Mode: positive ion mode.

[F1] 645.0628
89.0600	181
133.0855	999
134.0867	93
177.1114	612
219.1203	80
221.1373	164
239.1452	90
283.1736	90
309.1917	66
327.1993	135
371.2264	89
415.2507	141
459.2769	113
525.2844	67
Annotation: By mass alone: 89.0600 C4H9O2+. Possible markers: 89.0600 (polyethylene glycol unit). Elutes at 4.3 min.

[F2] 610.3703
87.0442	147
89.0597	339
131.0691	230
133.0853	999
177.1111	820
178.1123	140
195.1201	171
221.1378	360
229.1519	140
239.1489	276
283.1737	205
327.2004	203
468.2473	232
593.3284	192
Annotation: By mass alone: 89.0597 C4H9O2+, 87.0442 C4H7O2+. Possible markers: 89.0597 (polyethylene glycol unit). Elutes at 4.3 min.

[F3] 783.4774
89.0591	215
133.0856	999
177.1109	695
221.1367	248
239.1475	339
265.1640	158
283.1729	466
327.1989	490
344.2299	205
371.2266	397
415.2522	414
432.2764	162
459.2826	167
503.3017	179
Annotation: By mass alone: 89.0591 C4H9O2+. Possible markers: 89.0591 (polyethylene glycol unit). Elutes at 4.3 min.

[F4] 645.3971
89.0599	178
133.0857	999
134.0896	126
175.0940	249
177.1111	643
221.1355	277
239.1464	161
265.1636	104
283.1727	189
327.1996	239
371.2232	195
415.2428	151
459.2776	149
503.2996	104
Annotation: By mass alone: 89.0599 C4H9O2+. Possible markers: 89.0599 (polyethylene glycol unit). Elutes at 4.3 min.

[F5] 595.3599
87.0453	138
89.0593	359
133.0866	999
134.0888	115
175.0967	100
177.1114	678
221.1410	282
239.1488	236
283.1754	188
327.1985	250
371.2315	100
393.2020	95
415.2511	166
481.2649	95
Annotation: By mass alone: 133.0866 C6H13O3+, 89.0593 C4H9O2+. Possible markers: 133.0866 (polyethylene glycol unit), 89.0593 (polyethylene glycol unit). Elutes at 4.3 min.

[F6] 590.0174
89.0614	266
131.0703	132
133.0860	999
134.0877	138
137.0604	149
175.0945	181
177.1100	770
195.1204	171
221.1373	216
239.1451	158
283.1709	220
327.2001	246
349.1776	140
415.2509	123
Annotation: By mass alone: 137.0604 C8H9O2+, 133.0860 C6H13O3+, 131.0703 C6H11O3+. Possible markers: 133.0860 (polyethylene glycol unit). Elutes at 4.2 min.

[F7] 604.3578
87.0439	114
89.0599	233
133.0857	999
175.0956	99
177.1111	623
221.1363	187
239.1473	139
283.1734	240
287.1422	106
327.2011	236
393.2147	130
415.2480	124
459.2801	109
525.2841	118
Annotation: By mass alone: 89.0599 C4H9O2+, 87.0439 C4H7O2+. Possible markers: 89.0599 (polyethylene glycol unit). Elutes at 4.3 min.

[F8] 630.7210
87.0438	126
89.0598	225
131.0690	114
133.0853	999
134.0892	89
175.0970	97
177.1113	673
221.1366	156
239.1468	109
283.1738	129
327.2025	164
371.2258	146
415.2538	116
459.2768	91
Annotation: By mass alone: 89.0598 C4H9O2+, 87.0438 C4H7O2+. Possible markers: 89.0598 (polyethylene glycol unit). Elutes at 4.3 min.

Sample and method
Organisms in the study include: Homo sapiens, Bacteria
Acquired on: Orbitrap Fusion
Preparation in this study: Fecal samples; TMT MS3 quantitative proteomics on Orbitrap Fusion; metabolomics by LC-MS/MS on Bruker Maxis qTOF.
Title: UC Severity Multiomics MSV000082094
